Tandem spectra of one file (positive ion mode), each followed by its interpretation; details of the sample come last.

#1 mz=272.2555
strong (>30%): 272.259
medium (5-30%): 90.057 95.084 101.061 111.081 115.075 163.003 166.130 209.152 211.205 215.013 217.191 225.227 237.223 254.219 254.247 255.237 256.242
Ion formula C16H34NO2+; adduct and structure open. A better scan would help confirm this. Estimated probability 0.93. Observed at 6.1 min.
Peaks: 90.057: C3H8NO2+ | 95.084: C7H11+ | 101.061: C5H9O2+ | 111.081: C7H11O+ | 115.075: C6H11O2+ | 211.205: C14H27O+ (C2H7NO lost) | 237.223: C16H29O+ (H2O + NH3 lost) | 254.247: C16H32NO+ (H2O lost) | 272.259: C16H34NO2+ (precursor)
Ranked candidates for C16H33NO2 [M+H]+: Myristoyl Ethanolamide, CCCCCCCCCCCCCC(=O)NCCO (0.15) | N-(3-hydroxypropyl)tridecanamide, CCCCCCCCCCCCC(=O)NCCCO (0.06) | something else (0.79)

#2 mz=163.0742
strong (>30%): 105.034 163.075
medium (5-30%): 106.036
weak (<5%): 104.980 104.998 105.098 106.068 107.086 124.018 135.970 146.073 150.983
Ion formula probably C10H11O2+. Estimated probability 0.81. Observed at 6.1 min.
Peaks: 105.034: C7H5O+ (C3H6O lost) | 163.075: C10H11O2+ (precursor)
Ranked candidates for C10H10O2 [M+H]+: Benzoylacetone, CC(=O)CC(=O)c1ccccc1 (0.14) | Allyl benzoate, C=CCOC(=O)c1ccccc1 (0.09) | cyclopropyl benzoate, O=C(OC1CC1)c1ccccc1 (0.03) | something else (0.74)

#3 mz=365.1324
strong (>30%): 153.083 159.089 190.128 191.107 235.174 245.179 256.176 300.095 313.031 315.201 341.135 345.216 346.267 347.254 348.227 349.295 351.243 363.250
Ion formula probably C20H22NaO5+. This ion alone may not settle the call. Observed at 6.0 min.

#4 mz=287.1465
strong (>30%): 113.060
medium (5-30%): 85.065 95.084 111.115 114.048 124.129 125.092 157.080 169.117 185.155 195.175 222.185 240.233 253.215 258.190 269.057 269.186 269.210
Neutral losses: C6H10O5 to 125.092, C6H8O6 to 111.115. Observed at 5.8 min.

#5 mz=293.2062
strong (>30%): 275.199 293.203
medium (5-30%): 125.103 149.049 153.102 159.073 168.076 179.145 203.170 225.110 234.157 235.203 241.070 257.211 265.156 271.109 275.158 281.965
Formula candidates: C13H29N2O5+ 0.41. Observed at 5.8 min.

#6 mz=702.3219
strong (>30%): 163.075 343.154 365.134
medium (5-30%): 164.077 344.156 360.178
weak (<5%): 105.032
Ion formula probably C40H48NO10+. This ion alone may not settle the call. Estimated probability 0.72. Observed at 6.1 min.
Peaks: 163.075: C10H11O2+ | 343.154: C20H23O5+

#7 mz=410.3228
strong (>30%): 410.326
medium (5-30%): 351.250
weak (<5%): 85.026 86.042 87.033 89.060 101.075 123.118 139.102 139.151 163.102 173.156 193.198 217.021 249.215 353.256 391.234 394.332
Likely formula C24H43NO4 ([M+H]+, ion C24H44NO4+). A better scan would help confirm this. Estimated probability 0.75. Observed at 5.8 min.
Peaks: 123.118: C9H15+ | 351.250: C21H35O4+ (C3H9N lost) | 410.326: C24H44NO4+ (precursor)

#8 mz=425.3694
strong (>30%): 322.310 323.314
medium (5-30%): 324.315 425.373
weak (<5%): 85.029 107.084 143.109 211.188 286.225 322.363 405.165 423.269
Tentatively CCCCCCCCC=CCCCCCCCC(=O)NCCC[N+](C)(C)CC(=O)[O-] or a related isomer (C25H48N2O3, [M+H]+). Estimated probability 0.66. Observed at 6.0 min.
Peaks: 322.310: C21H40NO+ | 425.373: C25H49N2O3+ (precursor)
Ranked candidates for C25H48N2O3 [M+H]+: CCCCCCCCC=CCCCCCCCC(=O)NCCC[N+](C)(C)CC(=O)[O-] (0.66) | something else (0.34)

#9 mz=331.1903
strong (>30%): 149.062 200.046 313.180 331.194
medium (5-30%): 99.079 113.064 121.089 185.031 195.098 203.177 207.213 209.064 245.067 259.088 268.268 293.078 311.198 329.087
Ion formula probably C20H27O4+. A better scan would help confirm this. Much of the strong signal is not assigned to this ion. Observed at 5.8 min.

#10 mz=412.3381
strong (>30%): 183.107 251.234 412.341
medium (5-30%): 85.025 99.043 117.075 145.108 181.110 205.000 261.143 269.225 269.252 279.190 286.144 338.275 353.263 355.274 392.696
Ion formula probably C24H46NO4+. A better scan would help confirm this. Much of the strong signal is not assigned to this ion. Observed at 6.2 min.

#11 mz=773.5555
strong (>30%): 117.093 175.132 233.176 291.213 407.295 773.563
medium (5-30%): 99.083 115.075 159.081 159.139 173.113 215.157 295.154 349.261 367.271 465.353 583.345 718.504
Tentatively CC(O)COC(C)COC(C)COC(C)COC(C)COC(C)COC(C)COC(C)COC(C)COC(C)COC(C)COC(C)COC(C)CO (C39H80O14, [M+H]+). A better scan would help confirm this. Estimated probability 0.58. Observed at 5.9 min.
Peaks: 115.075: C6H11O2+ | 117.093: C6H13O2+ | 159.081: C11H11O+ | 159.139: C9H19O2+ | 175.132: C9H19O3+ | 233.176: C12H25O4+ | 291.213: C22H27+ | 295.154: C16H23O5+ | 349.261: C18H37O6+ | 367.271: C18H39O7+ | 407.295: C28H39O2+ | 773.563: C39H81O14+ (precursor)
Ranked candidates for C39H80O14 [M+H]+: CC(O)COC(C)COC(C)COC(C)COC(C)COC(C)COC(C)COC(C)COC(C)COC(C)COC(C)COC(C)COC(C)CO (0.58) | something else (0.42)

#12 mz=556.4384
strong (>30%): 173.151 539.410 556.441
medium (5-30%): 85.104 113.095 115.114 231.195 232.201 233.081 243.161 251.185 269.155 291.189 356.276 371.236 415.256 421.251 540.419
Ion formula C28H62NO9+; adduct and structure open. A better scan would help confirm this. Observed at 6.2 min.

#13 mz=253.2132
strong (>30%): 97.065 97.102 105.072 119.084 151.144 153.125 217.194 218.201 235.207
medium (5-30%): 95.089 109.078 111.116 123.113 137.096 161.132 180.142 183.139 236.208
Ion formula C16H29O2+; adduct and structure open. A better scan would help confirm this. Much of the strong signal is not assigned to this ion. Observed at 5.8 min.

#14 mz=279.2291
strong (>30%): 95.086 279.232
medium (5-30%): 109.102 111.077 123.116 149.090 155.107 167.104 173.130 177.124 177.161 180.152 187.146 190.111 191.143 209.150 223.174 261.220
Ion formula C18H31O2+; adduct and structure open. A better scan would help confirm this. Observed at 5.9 min.

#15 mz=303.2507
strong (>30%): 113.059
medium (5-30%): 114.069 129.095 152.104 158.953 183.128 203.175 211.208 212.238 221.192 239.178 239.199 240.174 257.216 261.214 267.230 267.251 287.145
Ion formula probably C17H35O4+. A better scan would help confirm this. Estimated probability 0.79. Observed at 5.9 min.
Peaks: 113.059: C6H9O2+ | 221.192: C15H25O+ (C2H10O3 lost) | 239.199: C15H27O2+ (C2H8O2 lost) | 267.230: C17H31O2+ (2 H2O lost)

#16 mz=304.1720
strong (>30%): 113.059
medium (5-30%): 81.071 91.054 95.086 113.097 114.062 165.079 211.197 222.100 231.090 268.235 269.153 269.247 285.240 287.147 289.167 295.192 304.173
Likely formula C14H22O6 ([M+NH4]+, ion C14H26NO6+). A better scan would help confirm this. Estimated probability 0.89. Observed at 6.2 min.
Peaks: 81.071: C6H9+ | 91.054: C7H7+ | 95.086: C7H11+ | 113.059: C6H9O2+ | 113.097: C7H13O+ | 222.100: C8H16NO6+ (C6H10 lost) | 287.147: C14H23O6+ (NH3 lost) | 304.173: C14H26NO6+ (precursor)
Ranked candidates for C14H22O6 [M+NH4]+: C=C(C)C(=O)OCCOCCOCCOC(=O)C(=C)C (0.45) | CC=CC(=O)OCCOCCOCCOC(=O)C=CC (0.04) | something else (0.51)

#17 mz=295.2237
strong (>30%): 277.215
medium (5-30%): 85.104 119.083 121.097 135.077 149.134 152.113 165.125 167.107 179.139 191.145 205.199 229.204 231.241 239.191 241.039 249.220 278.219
Ion formula probably C18H31O3+. Much of the strong signal is not assigned to this ion. Observed at 6.1 min.

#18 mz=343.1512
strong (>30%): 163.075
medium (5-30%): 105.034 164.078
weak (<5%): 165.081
[M+H]+ of C20H22O5; probably Di(propylene glycol) dibenzoate, CC(COCC(C)OC(=O)c1ccccc1)OC(=O)c1ccccc1 or a near isomer. A better scan would help confirm this. Estimated probability 0.70. Observed at 5.9 min.
Peaks: 105.034: C7H5O+ | 163.075: C10H11O2+
Ranked candidates for C20H22O5 [M+H]+: Di(propylene glycol) dibenzoate, CC(COCC(C)OC(=O)c1ccccc1)OC(=O)c1ccccc1 (0.47) | 2-(2-benzoyloxypropoxy)propyl benzoate, CC(COC(=O)c1ccccc1)OCC(C)OC(=O)c1ccccc1 (0.07) | 3-(3-benzoyloxypropoxy)propyl benzoate, O=C(OCCCOCCCOC(=O)c1ccccc1)c1ccccc1 (0.07) | something else (0.39)

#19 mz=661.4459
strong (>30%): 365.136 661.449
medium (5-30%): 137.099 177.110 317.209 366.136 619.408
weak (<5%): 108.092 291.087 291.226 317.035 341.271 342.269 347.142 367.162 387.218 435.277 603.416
Ion formula probably C33H66NaO11+. This ion alone may not settle the call. Observed at 6.2 min.

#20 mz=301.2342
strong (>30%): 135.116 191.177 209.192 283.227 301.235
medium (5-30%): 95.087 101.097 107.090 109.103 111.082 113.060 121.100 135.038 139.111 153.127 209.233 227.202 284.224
Ion formula probably C17H33O4+. A better scan would help confirm this. Estimated probability 0.87. Observed at 6.0 min.
Peaks: 95.087: C7H11+ | 101.097: C6H13O+ | 109.103: C8H13+ | 111.082: C7H11O+ | 113.060: C6H9O2+ | 121.100: C9H13+ | 135.116: C10H15+ | 139.111: C9H15O+ | 153.127: C10H17O+ | 209.192: C14H25O+ (C3H8O3 lost) | 227.202: C14H27O2+ (C3H6O2 lost) | 283.227: C17H31O3+ (H2O lost) | 301.235: C17H33O4+ (precursor)

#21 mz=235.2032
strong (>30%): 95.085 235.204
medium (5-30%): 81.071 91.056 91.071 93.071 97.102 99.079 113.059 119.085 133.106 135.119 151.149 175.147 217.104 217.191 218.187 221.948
Ion formula probably C16H27O+. A better scan would help confirm this. Estimated probability 0.87. Observed at 5.8 min.
Peaks: 81.071: C6H9+ | 91.056: C7H7+ | 93.071: C7H9+ | 95.085: C7H11+ | 97.102: C7H13+ | 99.079: C6H11O+ | 119.085: C9H11+ | 135.119: C10H15+ | 151.149: C11H19+ (C5H8O lost) | 175.147: C13H19+ (C3H8O lost) | 235.204: C16H27O+ (precursor)
Ranked candidates for C16H26O [M+H]+: CC1(C)CCCC2(C)C1CCC1(C)OC=CC12 (0.08) | C=C1CC2C(C)(CCC3C(C)CCCC32C)O1 (0.04) | something else (0.88)

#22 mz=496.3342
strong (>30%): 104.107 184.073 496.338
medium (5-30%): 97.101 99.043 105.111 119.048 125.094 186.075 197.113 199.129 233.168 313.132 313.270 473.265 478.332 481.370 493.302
Ion formula C24H51NO7P+; adduct and structure open. A better scan would help confirm this. Estimated probability 0.94. Observed at 5.9 min.
Peaks: 97.101: C7H13+ | 99.043: C5H7O2+ | 104.107: C5H14NO+ | 119.048: C8H7O+ | 125.094: C8H13O+ | 184.073: C5H15NO4P+ | 313.270: C19H37O3+ | 478.332: C24H49NO6P+ (H2O lost) | 496.338: C24H51NO7P+ (precursor)

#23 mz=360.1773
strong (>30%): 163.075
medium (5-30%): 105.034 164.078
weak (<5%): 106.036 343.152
Tentatively Di(propylene glycol) dibenzoate, CC(COCC(C)OC(=O)c1ccccc1)OC(=O)c1ccccc1 (C20H22O5, [M+NH4]+). Class: Benzene and substituted derivatives. Estimated probability 0.63. Observed at 6.1 min.
Peaks: 105.034: C7H5O+ | 163.075: C10H11O2+
Ranked candidates for C20H22O5 [M+NH4]+: Di(propylene glycol) dibenzoate, CC(COCC(C)OC(=O)c1ccccc1)OC(=O)c1ccccc1 (0.63) | 2-(2-benzoyloxypropoxy)propyl benzoate, CC(COC(=O)c1ccccc1)OCC(C)OC(=O)c1ccccc1 (0.14) | 2-(1-benzoyloxypropan-2-yloxy)propyl benzoate, CC(COC(=O)c1ccccc1)OC(C)COC(=O)c1ccccc1 (0.06) | 3-(3-benzoyloxypropoxy)propyl benzoate, O=C(OCCCOCCCOC(=O)c1ccccc1)c1ccccc1 (0.04) | something else (0.13)

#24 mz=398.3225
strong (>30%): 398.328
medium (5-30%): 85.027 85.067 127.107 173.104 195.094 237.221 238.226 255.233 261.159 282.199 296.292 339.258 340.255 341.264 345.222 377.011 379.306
Ion formula probably C23H44NO4+. A better scan would help confirm this. Observed at 5.9 min.

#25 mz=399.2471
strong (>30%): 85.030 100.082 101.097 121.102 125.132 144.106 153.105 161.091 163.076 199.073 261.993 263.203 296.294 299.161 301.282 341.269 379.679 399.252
Ion formula probably C18H40O7P+. A better scan would help confirm this. Observed at 6.1 min.

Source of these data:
Organism or sample type: Homo sapiens
MS platform: maXis
Run details: method: reverse phase C18, positive ESI, Maxis Impact II; clinical group: healthy; material: skin swab, armpit; time: Week 3
Data set: Lululemon clothes study
